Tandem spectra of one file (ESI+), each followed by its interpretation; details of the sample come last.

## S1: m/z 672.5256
strong (>30%): 89.0603 [C4H9O2+] 133.0860 [C6H13O3+] 177.1122 [C8H17O4+]
medium (5-30%): 59.0500 [C3H7O+] 87.0447 [C4H7O2+] 221.1385 [C10H21O5+] 247.1439 282.1856 [C19H24NO+] 310.1799 329.2474 [C22H33O2+] 459.2799 [C20H43O11+]
weak (<5%): 72.0815 219.1491 316.1656
Assignment: Likely formula C34H70O11 ([M+NH4]+, ion C34H74NO11+). Class: Organooxygen compounds. Retention 3359 s.
Structure candidates for C34H70O11 [M+NH4]+, most likely first: CCCCCCCCCCCCCCOCCOCCOCCOCCOCCOCCOCCOCCOCCOCCO (28%); CCCCCCCCCCCCC(C)OCCOCCOCCOCCOCCOCCOCCOCCOCCOCCO (in silico) (5%); other (67%)

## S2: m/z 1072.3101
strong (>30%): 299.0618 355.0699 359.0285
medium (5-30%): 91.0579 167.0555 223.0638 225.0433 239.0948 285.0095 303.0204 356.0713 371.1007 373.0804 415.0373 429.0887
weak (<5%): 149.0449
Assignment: Reads as siloxane background ion. Retention 3360 s.

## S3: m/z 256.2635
strong (>30%): 256.2634 [precursor]
medium (5-30%): 219.2108
weak (<5%): 57.0707 [C4H9+] 69.0706 [C5H9+] 71.0863 [C5H11+] 81.0705 [C6H9+] 83.0862 [C6H11+] 85.1018 [C6H13+] 89.0603 95.0862 [C7H11+] 97.1016 [C7H13+] 109.1015 [C8H13+] 133.0860 135.1168 [C10H15+] 149.1326 163.1482 237.2211 239.1487
Assignment: Likely formula C16H33NO ([M+H]+, ion C16H34NO+). Retention 3372 s.
Structure candidates for C16H33NO [M+H]+, most likely first: Palmitamide, CCCCCCCCCCCCCCCC(N)=O (22%); other (78%)

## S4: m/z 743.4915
strong (>30%): 114.1280 [C7H16N+] 299.2328
medium (5-30%): 86.0970 [C5H12N+] 184.2061 [C12H26N+] 202.2165 [C12H28NO+] 215.1390 [C10H19N2O3+] 243.1339 [C11H19N2O4+] 256.1654 [C12H22N3O3+] 282.2061 298.2488 316.2594 439.3641 [C24H47N4O3+] 440.3479 682.4748 [C35H64N5O8+]
weak (<5%): 212.2009 [C13H26NO+] 428.2391 646.4536
Assignment: Best ion formula, uncertain: C36H67N6O10+. Retention 3379 s.

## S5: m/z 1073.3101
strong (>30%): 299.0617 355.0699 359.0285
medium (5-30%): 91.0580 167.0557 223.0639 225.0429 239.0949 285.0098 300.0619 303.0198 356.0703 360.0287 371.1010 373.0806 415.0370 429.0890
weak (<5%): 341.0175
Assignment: Reads as siloxane background ion. Retention 3379 s.

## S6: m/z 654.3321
strong (>30%): 581.2427 [C29H43O8P2+] 637.3052 [C33H51O8P2+]
medium (5-30%): 89.0603 133.0859 220.0970 [C12H14NO3+] 525.1803 [C25H35O8P2+] 582.2462
weak (<5%): 354.3087 638.3079
Assignment: Best ion formula, uncertain: C33H54NO8P2+. Retention 3380 s.
Structure candidates for C33H50O8P2 [M+NH4]+, most likely first: CC(C)(C)c1ccc(OP2(=O)OCC3(CO2)COP(=O)(Oc2ccc(C(C)(C)C)cc2C(C)(C)C)OC3)c(C(C)(C)C)c1 (33%); other (67%)

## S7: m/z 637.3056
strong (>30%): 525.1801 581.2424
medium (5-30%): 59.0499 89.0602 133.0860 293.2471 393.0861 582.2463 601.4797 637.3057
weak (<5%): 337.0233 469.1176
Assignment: Low-mass fragments fit 89.0602 C4H9O2+, 59.0499 C3H7O+. Formula: undetermined. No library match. Retention 3382 s.

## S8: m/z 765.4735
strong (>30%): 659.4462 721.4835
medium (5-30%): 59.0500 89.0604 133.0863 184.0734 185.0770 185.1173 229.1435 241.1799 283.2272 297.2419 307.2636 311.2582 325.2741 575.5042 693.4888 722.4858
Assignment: Losses from the precursor: CO2 to 721.4835. Low-mass fragments fit 133.0863 C6H13O3+, 89.0604 C4H9O2+, 59.0500 C3H7O+. Formula: undetermined. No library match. Retention 3385 s.

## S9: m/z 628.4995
strong (>30%): 89.0603 [C4H9O2+] 133.0860 [C6H13O3+] 177.1122 [C8H17O4+]
medium (5-30%): 221.1383 [C10H21O5+] 329.2475 [C22H33O2+] 415.2538 [C18H39O10+]
weak (<5%): 87.0447 [C4H7O2+] 371.2279 [C16H35O9+]
Assignment: Likely formula C32H66O10 ([M+NH4]+, ion C32H70NO10+). Class: Organooxygen compounds. Retention 3390 s.
Structure candidates for C32H66O10 [M+NH4]+, most likely first: CCCCCCCCCCCCCCOCCOCCOCCOCCOCCOCCOCCOCCOCCO (30%); other (70%)

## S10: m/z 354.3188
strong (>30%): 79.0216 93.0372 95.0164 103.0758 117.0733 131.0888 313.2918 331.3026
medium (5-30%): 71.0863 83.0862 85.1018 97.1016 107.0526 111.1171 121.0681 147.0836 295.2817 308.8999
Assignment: Low-mass fragments fit 111.1171 C8H15+, 103.0758 C5H11O2+, 97.1016 C7H13+, 85.1018 C6H13+, 83.0862 C6H11+, 71.0863 C5H11+. Formula: undetermined. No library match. Retention 3393 s.

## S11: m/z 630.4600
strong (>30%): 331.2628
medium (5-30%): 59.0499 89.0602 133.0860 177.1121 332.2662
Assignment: Low-mass fragments fit 89.0602 C4H9O2+, 59.0499 C3H7O+. Formula: undetermined. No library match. Retention 3395 s.

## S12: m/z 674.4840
strong (>30%): 331.2628 [C22H35O2+]
medium (5-30%): 89.0602 133.0860 177.1120 332.2664
weak (<5%): 59.0500 [C3H7O+] 313.2527 [C22H33O+]
Assignment: Best ion formula, uncertain: C36H68NO10+. The call may need more than this one scan. Retention 3397 s.

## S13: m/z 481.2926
strong (>30%): 269.2474 [C17H33O2+] 481.2921 [precursor]
medium (5-30%): 270.2508 355.2243 [C21H32NaO3+]
weak (<5%): 89.0604 133.0861
Assignment: Likely formula C28H42O5 ([M+Na]+, ion C28H42NaO5+). Class: Prenol lipids. This ion alone may not settle the call. Retention 3403 s.

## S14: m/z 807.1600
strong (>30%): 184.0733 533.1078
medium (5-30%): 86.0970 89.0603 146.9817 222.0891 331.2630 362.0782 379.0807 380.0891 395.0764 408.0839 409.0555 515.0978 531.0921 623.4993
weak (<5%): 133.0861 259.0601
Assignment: Low-mass fragments fit 89.0603 C4H9O2+, 86.0970 C5H12N+. Formula: undetermined. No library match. Retention 3409 s.

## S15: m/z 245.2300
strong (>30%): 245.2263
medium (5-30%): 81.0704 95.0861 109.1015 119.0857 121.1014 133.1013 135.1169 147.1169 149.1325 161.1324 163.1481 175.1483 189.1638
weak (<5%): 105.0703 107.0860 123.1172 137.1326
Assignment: Formula: undetermined. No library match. Retention 3412 s.

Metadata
Source: Aspergillus nidulans
Acquired on: Q Exactive
Preparation in this study: Organic solvent extracts of fungal cultures analysed by LC-MS/MS on a Q Exactive.
Extract: organic solvent extract
Genotype: rpdA knockdown
Strain: FGSC A4
Data set: Effect of HDAC inhibition on metabolome of Aspergillus nidulans and discovery of many aspercryptins
Keywords: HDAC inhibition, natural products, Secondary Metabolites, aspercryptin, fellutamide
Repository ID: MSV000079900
